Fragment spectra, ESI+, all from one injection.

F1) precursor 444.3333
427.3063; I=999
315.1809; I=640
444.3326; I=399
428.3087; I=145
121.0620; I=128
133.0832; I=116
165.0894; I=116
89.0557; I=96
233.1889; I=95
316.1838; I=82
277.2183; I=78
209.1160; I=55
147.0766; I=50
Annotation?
[M+NH4]+ of C24H42O6, probably CC(C)(C)CC(C)(C)c1ccc(OCCOCCOCCOCCOCCO)cc1. Likely class: Benzene and substituted derivatives. Retention time: 13.2 min.
Fragment ions: m/z 165.0894 C10H13O2+; m/z 209.1160 C12H17O3+; m/z 315.1809 C16H27O6+ from *c1ccc(OCCOCCOCCOCCOCCO)cc1; m/z 427.3063 C24H43O6+ loss of NH3; m/z 444.3326 C24H46NO6+ (precursor)
Candidates for C24H42O6 [M+NH4]+, with the chance of each: CC(C)(C)CC(C)(C)c1ccc(OCCOCCOCCOCCOCCO)cc1 0.75; CCCCCC(C)(C)c1ccc(OCCOCCOCCOCCOCCO)cc1 0.05; none of these 0.20

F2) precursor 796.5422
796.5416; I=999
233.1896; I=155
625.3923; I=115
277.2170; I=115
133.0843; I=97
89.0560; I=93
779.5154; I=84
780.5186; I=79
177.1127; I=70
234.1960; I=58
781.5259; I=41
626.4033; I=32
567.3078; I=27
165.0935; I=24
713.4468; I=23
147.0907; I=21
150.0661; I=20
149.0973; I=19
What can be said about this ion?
Best ion formula, uncertain: C40H78NO14+. Retention time: 13.2 min.
Fragment ions: m/z 177.1127 C8H17O4+; m/z 277.2170 C18H29O2+; m/z 626.4033 C30H60NO12+ loss of C10H18O2; m/z 779.5154 C40H75O14+ loss of NH3; m/z 796.5416 C40H78NO14+ (precursor)

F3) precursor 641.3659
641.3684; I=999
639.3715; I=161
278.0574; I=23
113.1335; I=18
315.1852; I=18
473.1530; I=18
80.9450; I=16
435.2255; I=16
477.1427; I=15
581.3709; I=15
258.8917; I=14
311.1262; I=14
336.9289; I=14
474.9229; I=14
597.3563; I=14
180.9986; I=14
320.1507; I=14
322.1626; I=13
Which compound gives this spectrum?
Composition C32H58KO10+; not identified further. Another ion of the same compound would help confirm this. Retention time: 13.0 min.

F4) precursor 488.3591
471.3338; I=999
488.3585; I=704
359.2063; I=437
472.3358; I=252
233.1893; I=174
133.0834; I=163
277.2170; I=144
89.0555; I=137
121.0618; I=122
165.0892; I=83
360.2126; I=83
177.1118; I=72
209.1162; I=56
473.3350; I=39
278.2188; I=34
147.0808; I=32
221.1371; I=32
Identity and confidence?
[M+NH4]+ of C26H46O7, probably CC(C)(C)CC(C)(C)c1ccc(OCCOCCOCCOCCOCCOCCO)cc1. Likely class: Benzene and substituted derivatives. Retention time: 13.2 min.
Fragment ions: m/z 165.0892 C10H13O2+; m/z 209.1162 C12H17O3+; m/z 359.2063 C18H31O7+ from *c1ccc(OCCOCCOCCOCCOCCOCCO)cc1; m/z 471.3338 C26H47O7+ loss of NH3; m/z 488.3585 C26H50NO7+ (precursor)
Candidates for C26H46O7 [M+NH4]+, with the chance of each: CC(C)(C)CC(C)(C)c1ccc(OCCOCCOCCOCCOCCOCCO)cc1 0.76; none of these 0.24

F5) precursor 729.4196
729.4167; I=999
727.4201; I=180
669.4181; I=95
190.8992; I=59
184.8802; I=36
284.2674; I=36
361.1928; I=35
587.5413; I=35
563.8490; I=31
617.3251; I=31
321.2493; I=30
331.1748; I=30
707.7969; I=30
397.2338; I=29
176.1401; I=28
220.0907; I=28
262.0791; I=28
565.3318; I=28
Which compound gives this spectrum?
Best ion formula, uncertain: C39H62NaO11+. This scan alone may not settle the call. Retention time: 13.1 min.

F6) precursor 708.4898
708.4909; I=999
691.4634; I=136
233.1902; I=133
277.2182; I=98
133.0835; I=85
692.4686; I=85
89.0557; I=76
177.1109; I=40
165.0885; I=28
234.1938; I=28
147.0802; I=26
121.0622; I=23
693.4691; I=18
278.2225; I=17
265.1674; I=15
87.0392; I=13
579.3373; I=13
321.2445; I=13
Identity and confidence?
Tentatively Octoxynol-11, CC(C)(C)CC(C)(C)c1ccc(OCCOCCOCCOCCOCCOCCOCCOCCOCCOCCOCCO)cc1 (C36H66O12, [M+NH4]+). Retention time: 13.2 min.
Fragment ions: m/z 147.0802 C10H11O+; m/z 177.1109 C8H17O4+; m/z 579.3373 C28H51O12+ loss of C8H19N; m/z 691.4634 C36H67O12+ loss of NH3; m/z 708.4909 C36H70NO12+ (precursor)
Candidates for C36H66O12 [M+NH4]+, with the chance of each: Octoxynol-11, CC(C)(C)CC(C)(C)c1ccc(OCCOCCOCCOCCOCCOCCOCCOCCOCCOCCOCCO)cc1 0.52; CCCCCCCCc1ccc(OCCOCCOCCOCCOCCOCCOCCOCCOCCOCCOCCO)cc1 0.11; none of these 0.37

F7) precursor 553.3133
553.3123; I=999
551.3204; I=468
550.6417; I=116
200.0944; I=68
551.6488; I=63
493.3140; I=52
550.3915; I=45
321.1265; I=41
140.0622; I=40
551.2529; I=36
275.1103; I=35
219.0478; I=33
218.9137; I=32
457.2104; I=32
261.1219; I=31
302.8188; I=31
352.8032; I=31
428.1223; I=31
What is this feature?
Best ion formula, uncertain: C28H50KO8+. Another ion of the same compound would help confirm this. Retention time: 13.4 min.

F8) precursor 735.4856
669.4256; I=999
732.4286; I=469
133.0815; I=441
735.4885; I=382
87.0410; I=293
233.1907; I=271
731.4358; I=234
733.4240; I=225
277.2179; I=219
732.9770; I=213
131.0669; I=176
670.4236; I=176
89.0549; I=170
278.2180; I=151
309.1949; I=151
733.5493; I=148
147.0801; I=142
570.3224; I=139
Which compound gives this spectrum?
Best ion formula, uncertain: C38H71O13+. Another ion of the same compound would help confirm this. Retention time: 13.1 min.

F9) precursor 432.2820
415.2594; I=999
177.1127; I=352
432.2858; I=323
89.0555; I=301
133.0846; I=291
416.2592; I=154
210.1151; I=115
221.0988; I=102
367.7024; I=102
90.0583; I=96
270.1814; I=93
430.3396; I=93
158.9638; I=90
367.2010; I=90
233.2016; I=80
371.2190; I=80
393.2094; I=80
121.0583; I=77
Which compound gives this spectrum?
Composition C18H42NO10+; not identified further. This scan alone may not settle the call. Retention time: 13.3 min.

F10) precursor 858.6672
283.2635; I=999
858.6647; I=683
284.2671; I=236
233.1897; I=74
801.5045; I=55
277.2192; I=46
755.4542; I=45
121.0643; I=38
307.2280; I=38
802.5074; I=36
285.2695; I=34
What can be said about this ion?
Tentatively CCCCCCCCCCCCCCCC(=O)OCCOCCOCCOCCOCCOCCOCCOCCOCCOc1ccc(CCCCCCCC)cc1 or a related isomer (C48H88O11, [M+NH4]+). Likely class: Benzene and substituted derivatives. Retention time: 13.5 min.
Fragment ions: m/z 283.2635 C18H35O2+; m/z 858.6647 C48H92NO11+ (precursor)
Candidates for C48H88O11 [M+NH4]+, with the chance of each: CCCCCCCCCCCCCCCC(=O)OCCOCCOCCOCCOCCOCCOCCOCCOCCOc1ccc(CCCCCCCC)cc1 0.43; CCCCCCCCCCCCCCCC(=O)OCCOCCOCCOCCOCCOCCOCCOCCOCCOc1ccc(C(C)(C)CC(C)(C)C)cc1 (in silico) 0.03; none of these 0.54

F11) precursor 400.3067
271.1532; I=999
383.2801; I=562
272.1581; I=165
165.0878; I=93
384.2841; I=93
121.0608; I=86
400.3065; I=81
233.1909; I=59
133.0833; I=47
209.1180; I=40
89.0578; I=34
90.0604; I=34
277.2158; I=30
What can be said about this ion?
Tentatively Triton X-45(n=4), CC(C)(C)CC(C)(C)c1ccc(OCCOCCOCCOCCO)cc1 (C22H38O5, [M+NH4]+). Likely class: Benzene and substituted derivatives. Retention time: 13.3 min.
Fragment ions: m/z 209.1180 C12H17O3+ loss of C10H25NO2; m/z 271.1532 C14H23O5+ loss of C8H19N; m/z 383.2801 C22H39O5+ loss of NH3; m/z 400.3065 C22H42NO5+ (precursor)
Candidates for C22H38O5 [M+NH4]+, with the chance of each: Triton X-45(n=4), CC(C)(C)CC(C)(C)c1ccc(OCCOCCOCCOCCO)cc1 0.67; CCCCCC(C)(C)c1ccc(OCCOCCOCCOCCO)cc1 0.03; none of these 0.30

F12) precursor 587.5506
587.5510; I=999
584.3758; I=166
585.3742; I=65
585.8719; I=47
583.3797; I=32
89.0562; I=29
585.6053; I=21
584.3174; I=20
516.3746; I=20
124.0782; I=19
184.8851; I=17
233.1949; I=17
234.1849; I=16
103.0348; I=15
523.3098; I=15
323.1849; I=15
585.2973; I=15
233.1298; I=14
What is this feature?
Composition C36H72N2NaO2+; not identified further. Another ion of the same compound would help confirm this. Retention time: 13.1 min.

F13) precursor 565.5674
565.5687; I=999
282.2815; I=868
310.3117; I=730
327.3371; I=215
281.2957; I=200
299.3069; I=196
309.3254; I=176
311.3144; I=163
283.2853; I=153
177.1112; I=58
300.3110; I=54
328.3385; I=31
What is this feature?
Composition C36H73N2O2+; not identified further. Retention time: 13.2 min.
Fragment ions: m/z 281.2957 C18H37N2+; m/z 299.3069 C18H39N2O+; m/z 309.3254 C20H41N2+; m/z 310.3117 C20H40NO+; m/z 327.3371 C20H43N2O+; m/z 565.5687 C36H73N2O2+ (precursor)

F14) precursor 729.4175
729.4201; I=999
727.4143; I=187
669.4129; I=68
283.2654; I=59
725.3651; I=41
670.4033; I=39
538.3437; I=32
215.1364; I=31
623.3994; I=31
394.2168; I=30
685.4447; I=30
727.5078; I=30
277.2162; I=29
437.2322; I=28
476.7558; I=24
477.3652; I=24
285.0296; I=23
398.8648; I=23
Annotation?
Composition C36H66KO12+; not identified further. Another ion of the same compound would help confirm this. Retention time: 13.4 min.

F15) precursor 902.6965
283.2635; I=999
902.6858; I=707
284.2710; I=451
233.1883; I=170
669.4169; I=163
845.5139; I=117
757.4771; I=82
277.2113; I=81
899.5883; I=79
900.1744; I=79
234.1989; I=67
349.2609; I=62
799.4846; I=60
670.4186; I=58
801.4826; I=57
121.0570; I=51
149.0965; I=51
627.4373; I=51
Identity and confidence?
Tentatively CCCCCCCCCCCCCCCC(=O)OCCOCCOCCOCCOCCOCCOCCOCCOCCOCCOc1ccc(CCCCCCCC)cc1 or a related isomer (C50H92O12, [M+NH4]+). This scan alone may not settle the call. Retention time: 13.4 min.
Fragment ions: m/z 149.0965 C10H13O+; m/z 283.2635 C18H35O2+; m/z 902.6858 C50H96NO12+ (precursor)
Candidates for C50H92O12 [M+NH4]+, with the chance of each: CCCCCCCCCCCCCCCC(=O)OCCOCCOCCOCCOCCOCCOCCOCCOCCOCCOc1ccc(CCCCCCCC)cc1 0.62; none of these 0.38

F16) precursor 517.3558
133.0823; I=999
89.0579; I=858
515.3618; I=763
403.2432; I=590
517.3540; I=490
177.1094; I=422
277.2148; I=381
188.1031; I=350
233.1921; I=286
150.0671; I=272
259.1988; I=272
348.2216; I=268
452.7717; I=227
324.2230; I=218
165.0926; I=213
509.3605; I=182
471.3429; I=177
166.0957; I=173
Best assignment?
Best ion formula, uncertain: C28H51O8+. What was isolated is the M+2 isotope of that ion. Retention time: 13.5 min.

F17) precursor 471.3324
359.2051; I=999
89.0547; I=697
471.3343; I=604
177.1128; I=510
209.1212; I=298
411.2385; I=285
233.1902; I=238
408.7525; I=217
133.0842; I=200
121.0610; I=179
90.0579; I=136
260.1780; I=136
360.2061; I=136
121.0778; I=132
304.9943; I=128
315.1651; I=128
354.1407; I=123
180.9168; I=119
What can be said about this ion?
Best ion formula, uncertain: C26H47O7+. Some main peaks are unassigned, so the spectrum may be mixed. Retention time: 13.0 min.

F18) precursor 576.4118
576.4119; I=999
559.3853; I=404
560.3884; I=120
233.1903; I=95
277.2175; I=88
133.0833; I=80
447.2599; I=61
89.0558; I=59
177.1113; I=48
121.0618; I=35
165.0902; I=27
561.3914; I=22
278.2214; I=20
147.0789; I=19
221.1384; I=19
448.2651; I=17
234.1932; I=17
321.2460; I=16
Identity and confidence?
[M+NH4]+ of C30H54O9, probably Anapoe-X-114, CC(C)(C)CC(C)(C)c1ccc(OCCOCCOCCOCCOCCOCCOCCOCCO)cc1. Likely class: Benzene and substituted derivatives. Retention time: 13.1 min.
Fragment ions: m/z 147.0789 C10H11O+; m/z 165.0902 C10H13O2+; m/z 177.1113 C8H17O4+ from *CCOCCOCCOCCO; m/z 221.1384 C10H21O5+ from *CCOCCOCCOCCOCCO; m/z 277.2175 C18H29O2+ from *CCOCCOc1ccc(C(C)(C)CC(C)(C)C)cc1; m/z 447.2599 C22H39O9+ from *c1ccc(OCCOCCOCCOCCOCCOCCOCCOCCO)cc1; m/z 559.3853 C30H55O9+ loss of NH3; m/z 576.4119 C30H58NO9+ (precursor)
Candidates for C30H54O9 [M+NH4]+, with the chance of each: Anapoe-X-114, CC(C)(C)CC(C)(C)c1ccc(OCCOCCOCCOCCOCCOCCOCCOCCO)cc1 0.75; CCCCCCCCc1ccc(OCCOCCOCCOCCOCCOCCOCCOCCO)cc1 0.04; none of these 0.21

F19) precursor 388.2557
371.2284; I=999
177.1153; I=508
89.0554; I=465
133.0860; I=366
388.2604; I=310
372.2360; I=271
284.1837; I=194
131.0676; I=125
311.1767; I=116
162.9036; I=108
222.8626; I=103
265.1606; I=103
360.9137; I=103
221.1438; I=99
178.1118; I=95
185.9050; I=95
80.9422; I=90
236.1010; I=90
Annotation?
Composition C16H38NO9+; not identified further. Likely class: Organooxygen compounds. This scan alone may not settle the call. Retention time: 13.3 min.
Fragment ions: m/z 284.1837 C15H26NO4+ loss of CH12O5; m/z 371.2284 C16H35O9+ loss of NH3

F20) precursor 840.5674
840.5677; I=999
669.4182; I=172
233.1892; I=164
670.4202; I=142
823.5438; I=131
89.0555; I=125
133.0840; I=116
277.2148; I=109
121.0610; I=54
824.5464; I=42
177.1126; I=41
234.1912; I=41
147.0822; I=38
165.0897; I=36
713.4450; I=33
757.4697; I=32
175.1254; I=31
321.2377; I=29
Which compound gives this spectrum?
Best ion formula, uncertain: C42H82NO15+. Retention time: 13.3 min.

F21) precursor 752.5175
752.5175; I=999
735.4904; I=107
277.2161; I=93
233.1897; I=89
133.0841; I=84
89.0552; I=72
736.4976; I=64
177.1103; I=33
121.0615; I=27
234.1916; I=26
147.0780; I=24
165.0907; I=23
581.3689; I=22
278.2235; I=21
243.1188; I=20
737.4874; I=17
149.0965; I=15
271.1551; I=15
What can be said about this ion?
Tentatively CC(C)(C)CC(C)(C)c1ccc(OCCOCCOCCOCCOCCOCCOCCOCCOCCOCCOCCOCCO)cc1 or a related isomer (C38H70O13, [M+NH4]+). Retention time: 13.2 min.
Fragment ions: m/z 149.0965 C10H13O+; m/z 165.0907 C10H13O2+; m/z 177.1103 C8H17O4+; m/z 277.2161 C18H29O2+; m/z 735.4904 C38H71O13+ loss of NH3; m/z 752.5175 C38H74NO13+ (precursor)
Candidates for C38H70O13 [M+NH4]+, with the chance of each: CC(C)(C)CC(C)(C)c1ccc(OCCOCCOCCOCCOCCOCCOCCOCCOCCOCCOCCOCCO)cc1 0.47; CCCCCCCCc1ccc(OCCOCCOCCOCCOCCOCCOCCOCCOCCOCCOCCOCCO)cc1 0.12; none of these 0.41

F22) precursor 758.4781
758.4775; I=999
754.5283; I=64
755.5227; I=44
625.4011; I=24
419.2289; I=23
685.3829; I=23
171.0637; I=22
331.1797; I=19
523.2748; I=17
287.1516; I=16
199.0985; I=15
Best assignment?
Best ion formula, uncertain: C32H72NO18+. Another ion of the same compound would help confirm this. Retention time: 13.4 min.

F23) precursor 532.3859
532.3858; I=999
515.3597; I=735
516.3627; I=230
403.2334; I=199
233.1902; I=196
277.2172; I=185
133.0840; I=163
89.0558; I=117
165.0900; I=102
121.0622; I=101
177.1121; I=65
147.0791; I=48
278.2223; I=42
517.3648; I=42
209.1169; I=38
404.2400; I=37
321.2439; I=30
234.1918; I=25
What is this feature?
[M+NH4]+ of C28H50O8, probably CC(C)(C)CC(C)(C)c1ccc(OCCOCCOCCOCCOCCOCCOCCO)cc1. Likely class: Benzene and substituted derivatives. Retention time: 13.1 min.
Fragment ions: m/z 147.0791 C10H11O+; m/z 165.0900 C10H13O2+; m/z 209.1169 C12H17O3+; m/z 277.2172 C18H29O2+ from *CCOCCOc1ccc(C(C)(C)CC(C)(C)C)cc1; m/z 403.2334 C20H35O8+ from *c1ccc(OCCOCCOCCOCCOCCOCCOCCO)cc1; m/z 515.3597 C28H51O8+ loss of NH3; m/z 532.3858 C28H54NO8+ (precursor)
Candidates for C28H50O8 [M+NH4]+, with the chance of each: CC(C)(C)CC(C)(C)c1ccc(OCCOCCOCCOCCOCCOCCOCCO)cc1 0.76; CCCCCC(C)(C)c1ccc(OCCOCCOCCOCCOCCOCCOCCO)cc1 0.04; none of these 0.20

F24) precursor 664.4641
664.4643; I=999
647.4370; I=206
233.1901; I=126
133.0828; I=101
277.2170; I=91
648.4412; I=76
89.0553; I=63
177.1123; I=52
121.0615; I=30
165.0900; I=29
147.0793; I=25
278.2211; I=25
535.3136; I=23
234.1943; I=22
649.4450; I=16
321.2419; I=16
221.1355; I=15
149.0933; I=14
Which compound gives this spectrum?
Tentatively Oxtoxynol-10, CC(C)(C)CC(C)(C)c1ccc(OCCOCCOCCOCCOCCOCCOCCOCCOCCOCCO)cc1 (C34H62O11, [M+NH4]+). Likely class: Benzene and substituted derivatives. Retention time: 13.1 min.
Fragment ions: m/z 147.0793 C10H11O+; m/z 165.0900 C10H13O2+; m/z 177.1123 C8H17O4+; m/z 221.1355 C10H21O5+; m/z 277.2170 C18H29O2+; m/z 321.2419 C20H33O3+; m/z 535.3136 C26H47O11+ loss of C8H19N; m/z 647.4370 C34H63O11+ loss of NH3; m/z 664.4643 C34H66NO11+ (precursor)
Candidates for C34H62O11 [M+NH4]+, with the chance of each: Oxtoxynol-10, CC(C)(C)CC(C)(C)c1ccc(OCCOCCOCCOCCOCCOCCOCCOCCOCCOCCO)cc1 0.60; CCCCCCCCc1ccc(OCCOCCOCCOCCOCCOCCOCCOCCOCCOCCO)cc1 0.10; CCCCCC(C)(C)c1ccc(OCCOCCOCCOCCOCCOCCOCCOCCOCCOCCO)cc1 0.04; none of these 0.26

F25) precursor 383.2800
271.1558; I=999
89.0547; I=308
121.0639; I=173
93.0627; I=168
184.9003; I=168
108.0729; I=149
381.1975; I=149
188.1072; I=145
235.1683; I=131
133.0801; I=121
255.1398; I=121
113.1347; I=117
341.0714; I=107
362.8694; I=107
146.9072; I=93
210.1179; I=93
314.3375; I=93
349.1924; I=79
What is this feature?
Composition C22H39O5+; not identified further. Some main peaks are unassigned, so the spectrum may be mixed. Retention time: 13.4 min.

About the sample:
Organism: Citrus sinensis
Acquired on: maXis 4G
Study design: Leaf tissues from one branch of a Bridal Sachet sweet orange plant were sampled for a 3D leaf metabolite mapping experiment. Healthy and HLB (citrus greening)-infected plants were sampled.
Material: leaf
Extract: ethanol (100%)
Project: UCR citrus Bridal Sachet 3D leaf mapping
Keywords: citrus, orange, HLB, greening, leaf
